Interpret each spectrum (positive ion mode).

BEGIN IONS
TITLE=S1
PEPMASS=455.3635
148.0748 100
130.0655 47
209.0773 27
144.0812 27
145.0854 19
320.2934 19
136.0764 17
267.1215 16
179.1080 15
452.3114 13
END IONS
Tentative composition C29H47N2O2+. RT 554 s.

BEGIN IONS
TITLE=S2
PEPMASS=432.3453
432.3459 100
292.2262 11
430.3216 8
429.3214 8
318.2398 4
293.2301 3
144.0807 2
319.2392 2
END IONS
Ion formula C25H47NNaO3+; adduct and structure open. This ion alone may not settle the call. RT 476 s.

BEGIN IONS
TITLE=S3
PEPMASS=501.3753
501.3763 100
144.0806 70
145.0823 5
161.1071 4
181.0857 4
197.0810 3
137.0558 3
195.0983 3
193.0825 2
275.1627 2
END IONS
Small ions: 161.1071 C10H13N2+. No formula scored well. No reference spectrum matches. RT 518 s.

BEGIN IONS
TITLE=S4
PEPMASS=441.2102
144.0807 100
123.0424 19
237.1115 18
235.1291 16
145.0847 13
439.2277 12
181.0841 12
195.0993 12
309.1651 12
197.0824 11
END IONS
No formula scored well. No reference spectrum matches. RT 565 s.

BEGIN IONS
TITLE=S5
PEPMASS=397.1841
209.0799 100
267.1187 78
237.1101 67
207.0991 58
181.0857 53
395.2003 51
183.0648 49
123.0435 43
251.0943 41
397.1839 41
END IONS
Tentative composition C18H30NaO8+. This spectrum alone may not be enough to confirm it. RT 574 s.
Assigned peaks: 123.0435: C7H7O2+ | 181.0857: C10H13O3+ | 183.0648: C9H11O4+ | 207.0991: C10H16NaO3+ | 237.1101: C11H18NaO4+ | 397.1839: C18H30NaO8+ (precursor)

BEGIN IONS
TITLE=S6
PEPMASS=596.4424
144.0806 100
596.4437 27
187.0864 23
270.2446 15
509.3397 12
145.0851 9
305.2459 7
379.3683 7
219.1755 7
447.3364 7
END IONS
Ranked ion formulas (unconfirmed): C36H58N3O4+ (66% of fragment height). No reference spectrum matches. RT 492 s.

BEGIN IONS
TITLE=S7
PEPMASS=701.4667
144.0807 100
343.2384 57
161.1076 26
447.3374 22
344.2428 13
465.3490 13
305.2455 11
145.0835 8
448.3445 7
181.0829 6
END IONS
Small ions: 161.1076 C10H13N2+. No formula scored well. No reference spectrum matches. RT 563 s.

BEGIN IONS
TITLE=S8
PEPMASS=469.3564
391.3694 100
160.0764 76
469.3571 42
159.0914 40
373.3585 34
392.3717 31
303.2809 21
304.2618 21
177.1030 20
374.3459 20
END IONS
Small ions: 159.0914 C10H11N2+. Often a marker: 159.0914 (tryptophan immonium); isomers are possible. Ranked ion formulas (unconfirmed): C27H50ClN2O2+ (60% of fragment height). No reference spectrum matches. RT 547 s.

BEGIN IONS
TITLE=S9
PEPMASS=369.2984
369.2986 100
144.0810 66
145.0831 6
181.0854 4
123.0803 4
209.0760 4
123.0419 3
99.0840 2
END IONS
Small ions: 123.0803 C8H11O+. No formula scored well. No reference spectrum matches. RT 514 s.

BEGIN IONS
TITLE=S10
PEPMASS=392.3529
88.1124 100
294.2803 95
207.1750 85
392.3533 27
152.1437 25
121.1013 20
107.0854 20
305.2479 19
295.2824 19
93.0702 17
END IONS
Tentative composition C25H46NO2+. RT 518 s.
Assigned peaks: 88.1124: C5H14N+ | 93.0702: C7H9+ | 107.0854: C8H11+ | 121.1013: C9H13+ | 152.1437: C10H18N+ | 207.1750: C14H23O+ | 294.2803: C19H36NO+ | 305.2479: C20H33O2+ | 392.3533: C25H46NO2+ (precursor)

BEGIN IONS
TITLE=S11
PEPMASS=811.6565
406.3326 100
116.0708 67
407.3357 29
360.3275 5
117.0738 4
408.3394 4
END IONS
Tentative composition C50H87N2O6+. Class: Carboxylic acids and derivatives. RT 529 s.
Assigned peaks: 116.0708: C5H10NO2+ | 360.3275: C24H42NO+ | 406.3326: C25H44NO3+

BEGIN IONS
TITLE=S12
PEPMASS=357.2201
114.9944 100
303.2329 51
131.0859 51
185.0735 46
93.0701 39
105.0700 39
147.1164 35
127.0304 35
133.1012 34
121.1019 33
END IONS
Small ions: 147.1164 C11H15+, 133.1012 C10H13+, 131.0859 C10H11+, 105.0700 C8H9+, 93.0701 C7H9+. No formula scored well. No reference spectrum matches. RT 499 s.

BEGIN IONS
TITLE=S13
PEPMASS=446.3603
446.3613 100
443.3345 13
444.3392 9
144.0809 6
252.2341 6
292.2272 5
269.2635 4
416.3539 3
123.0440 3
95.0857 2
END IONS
Small ions: 123.0440 C7H7O2+, 95.0857 C7H11+. No formula scored well. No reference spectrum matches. RT 517 s.

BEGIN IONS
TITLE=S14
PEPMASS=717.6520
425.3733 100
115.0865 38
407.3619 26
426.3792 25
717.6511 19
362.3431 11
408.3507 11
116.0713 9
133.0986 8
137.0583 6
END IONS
Ranked ion formulas (unconfirmed): C45H85N2O4+ (44% of fragment height). The first would be C45H84N2O4 as [M+H]+. Under C45H85N2O4+: fragments: 425.3733 C25H49N2O3+, 362.3431 C24H44NO+, 116.0713 C5H10NO2+, 115.0865 C5H11N2O+. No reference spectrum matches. RT 550 s.

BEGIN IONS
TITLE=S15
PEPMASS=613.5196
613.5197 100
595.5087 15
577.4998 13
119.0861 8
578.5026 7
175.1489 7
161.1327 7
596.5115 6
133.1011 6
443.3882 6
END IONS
Tentative composition C40H69O4+. RT 466 s.
Assigned peaks: 119.0861: C9H11+ | 133.1011: C10H13+ | 161.1327: C12H17+ | 175.1489: C13H19+ | 443.3882: C30H51O2+ | 577.4998: C40H65O2+ | 595.5087: C40H67O3+ | 613.5197: C40H69O4+ (precursor)

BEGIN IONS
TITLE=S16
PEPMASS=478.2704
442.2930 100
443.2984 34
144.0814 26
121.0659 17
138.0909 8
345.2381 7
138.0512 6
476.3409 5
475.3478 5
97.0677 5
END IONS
Mass differences fit HCl to 442.2930. Small ions: 138.0909 C8H12NO+. No formula scored well. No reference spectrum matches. RT 491 s.

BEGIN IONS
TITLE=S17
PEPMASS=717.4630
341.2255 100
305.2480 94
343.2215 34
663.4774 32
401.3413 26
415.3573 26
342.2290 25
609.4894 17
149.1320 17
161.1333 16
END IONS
Small ions: 149.1320 C11H17+. No formula scored well. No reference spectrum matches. RT 505 s.

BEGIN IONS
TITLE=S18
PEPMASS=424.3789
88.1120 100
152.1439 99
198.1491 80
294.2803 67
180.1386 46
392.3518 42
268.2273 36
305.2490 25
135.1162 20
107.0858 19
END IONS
Tentative composition C26H50NO3+. RT 519 s.
Assigned peaks: 88.1120: C5H14N+ | 107.0858: C8H11+ | 135.1162: C10H15+ | 152.1439: C10H18N+ | 180.1386: C11H18NO+ | 198.1491: C11H20NO2+ | 268.2273: C16H30NO2+ | 294.2803: C19H36NO+ | 392.3518: C25H46NO2+

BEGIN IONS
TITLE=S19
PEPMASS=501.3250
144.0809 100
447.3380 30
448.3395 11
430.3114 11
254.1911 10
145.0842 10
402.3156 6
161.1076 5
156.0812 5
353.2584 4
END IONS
Small ions: 161.1076 C10H13N2+. Ranked ion formulas (unconfirmed): C30H46ClN2O2+ (76% of fragment height). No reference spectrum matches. RT 523 s.

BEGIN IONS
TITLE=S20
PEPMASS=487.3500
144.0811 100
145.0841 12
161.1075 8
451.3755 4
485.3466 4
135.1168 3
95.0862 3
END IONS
Small ions: 161.1075 C10H13N2+. No formula scored well. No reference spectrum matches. RT 561 s.

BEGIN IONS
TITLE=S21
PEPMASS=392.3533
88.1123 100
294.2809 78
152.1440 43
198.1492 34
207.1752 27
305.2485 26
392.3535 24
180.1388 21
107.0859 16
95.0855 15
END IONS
Tentative composition C25H46NO2+. RT 520 s.
Assigned peaks: 88.1123: C5H14N+ | 95.0855: C7H11+ | 107.0859: C8H11+ | 152.1440: C10H18N+ | 180.1388: C11H18NO+ | 198.1492: C11H20NO2+ | 207.1752: C14H23O+ | 305.2485: C20H33O2+ | 392.3535: C25H46NO2+ (precursor)

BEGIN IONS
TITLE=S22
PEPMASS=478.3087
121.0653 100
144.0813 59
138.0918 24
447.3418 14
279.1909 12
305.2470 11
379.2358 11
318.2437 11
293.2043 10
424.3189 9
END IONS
Small ions: 138.0918 C8H12NO+, 121.0653 C8H9O+. No formula scored well. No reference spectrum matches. RT 499 s.

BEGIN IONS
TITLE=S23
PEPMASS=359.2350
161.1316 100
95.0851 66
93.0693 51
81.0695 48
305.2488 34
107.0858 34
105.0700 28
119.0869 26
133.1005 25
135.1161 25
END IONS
Small ions: 107.0858 C8H11+, 105.0700 C8H9+, 95.0851 C7H11+, 81.0695 C6H9+. No formula scored well. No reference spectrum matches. RT 509 s.

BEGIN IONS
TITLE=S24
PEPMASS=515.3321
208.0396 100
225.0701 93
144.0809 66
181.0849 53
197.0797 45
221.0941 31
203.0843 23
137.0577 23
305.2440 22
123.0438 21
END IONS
Small ions: 123.0438 C7H7O2+. No formula scored well. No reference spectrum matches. RT 524 s.

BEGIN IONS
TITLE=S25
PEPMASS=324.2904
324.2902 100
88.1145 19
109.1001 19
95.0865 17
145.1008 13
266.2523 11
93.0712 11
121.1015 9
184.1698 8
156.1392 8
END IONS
Tentative composition C20H38NO2+. RT 517 s.

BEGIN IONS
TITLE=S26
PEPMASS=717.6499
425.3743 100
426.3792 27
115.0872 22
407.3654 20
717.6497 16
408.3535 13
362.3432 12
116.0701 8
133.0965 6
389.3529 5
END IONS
Ranked ion formulas (unconfirmed): C45H85N2O4+ (51% of fragment height). The first would be C45H84N2O4 as [M+H]+. Under C45H85N2O4+: peaks explained: 425.3743 C25H49N2O3+, 389.3529 C25H45N2O+, 362.3432 C24H44NO+, 133.0965 C5H13N2O2+, 116.0701 C5H10NO2+, 115.0872 C5H11N2O+. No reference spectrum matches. RT 551 s.

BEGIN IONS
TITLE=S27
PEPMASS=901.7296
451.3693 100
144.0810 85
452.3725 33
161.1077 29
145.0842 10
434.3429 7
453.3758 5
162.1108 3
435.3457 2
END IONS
The ion at 451.3693 would be the monomer if this is a proton-bound dimer. Small ions: 161.1077 C10H13N2+. No formula scored well. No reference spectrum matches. RT 558 s.

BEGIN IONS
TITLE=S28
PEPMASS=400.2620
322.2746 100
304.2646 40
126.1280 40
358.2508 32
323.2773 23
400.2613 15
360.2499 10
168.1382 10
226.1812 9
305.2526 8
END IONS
Mass differences fit C2H2O to 358.2508. Ranked ion formulas (unconfirmed): C21H39NO4P+ (70% of fragment height). Under C21H39NO4P+: peaks explained: 358.2508 C19H37NO3P+, 304.2646 C20H34NO+, 168.1382 C10H18NO+, 126.1280 C8H16N+. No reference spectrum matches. RT 504 s.

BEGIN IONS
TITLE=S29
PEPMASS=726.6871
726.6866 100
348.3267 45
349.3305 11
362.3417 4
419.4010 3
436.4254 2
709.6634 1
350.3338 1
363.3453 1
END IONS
Ranked ion formulas (unconfirmed): C47H88N3O2+ (70% of fragment height). The first would be C47H87N3O2 as [M+H]+. Under C47H88N3O2+: main product ions: 436.4254 C27H54N3O+, 419.4010 C27H51N2O+, 362.3417 C24H44NO+, 348.3267 C23H42NO+. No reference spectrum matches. RT 565 s.

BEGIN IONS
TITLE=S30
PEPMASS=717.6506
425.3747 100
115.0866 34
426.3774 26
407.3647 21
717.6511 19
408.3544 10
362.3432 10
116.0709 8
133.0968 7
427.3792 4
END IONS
Ranked ion formulas (unconfirmed): C45H85N2O4+ (71% of fragment height). The first would be C45H84N2O4 as [M+H]+. Under C45H85N2O4+: main product ions: 425.3747 C25H49N2O3+, 407.3647 C25H47N2O2+, 362.3432 C24H44NO+, 133.0968 C5H13N2O2+, 116.0709 C5H10NO2+, 115.0866 C5H11N2O+. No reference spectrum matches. RT 562 s.

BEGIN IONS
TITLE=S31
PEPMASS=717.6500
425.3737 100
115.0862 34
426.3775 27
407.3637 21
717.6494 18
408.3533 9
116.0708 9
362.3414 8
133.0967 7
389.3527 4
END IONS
Ranked ion formulas (unconfirmed): C45H85N2O4+ (66% of fragment height). The first would be C45H84N2O4 as [M+H]+. Under C45H85N2O4+: fragments: 425.3737 C25H49N2O3+, 407.3637 C25H47N2O2+, 389.3527 C25H45N2O+, 362.3414 C24H44NO+, 133.0967 C5H13N2O2+, 116.0708 C5H10NO2+, 115.0862 C5H11N2O+. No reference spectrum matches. RT 570 s.

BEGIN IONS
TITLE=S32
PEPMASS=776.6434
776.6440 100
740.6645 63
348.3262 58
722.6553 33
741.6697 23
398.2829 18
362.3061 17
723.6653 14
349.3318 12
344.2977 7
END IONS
Mass differences fit HCl to 740.6645. No formula scored well. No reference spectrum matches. RT 538 s.

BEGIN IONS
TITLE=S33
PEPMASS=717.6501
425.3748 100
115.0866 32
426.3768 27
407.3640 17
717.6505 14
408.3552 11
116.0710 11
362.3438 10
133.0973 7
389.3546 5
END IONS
Ranked ion formulas (unconfirmed): C45H85N2O4+ (60% of fragment height). The first would be C45H84N2O4 as [M+H]+. Under C45H85N2O4+: fragments: 425.3748 C25H49N2O3+, 407.3640 C25H47N2O2+, 133.0973 C5H13N2O2+, 116.0710 C5H10NO2+, 115.0866 C5H11N2O+. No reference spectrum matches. RT 556 s.

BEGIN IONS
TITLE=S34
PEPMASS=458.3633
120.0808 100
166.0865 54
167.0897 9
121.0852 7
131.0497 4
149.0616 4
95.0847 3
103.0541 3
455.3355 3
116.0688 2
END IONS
A weak lead: FA 20:1 amide of phenylalanine, C29H47NO3, [M+H]+. RT 561 s.
Assigned peaks: 120.0808: C8H10N+ | 131.0497: C9H7O+ | 166.0865: C9H12NO2+

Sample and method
Mass spectrometer: maXis
Method: LC-MS/MS positive mode, maXis Q-ToF
Material: synthetic N-acyl amide mixture from C20:2 fatty acid
Run type: standard
Project: Synthetic mixtures of acyl amides
Tags: acyl amides, lipid
MassIVE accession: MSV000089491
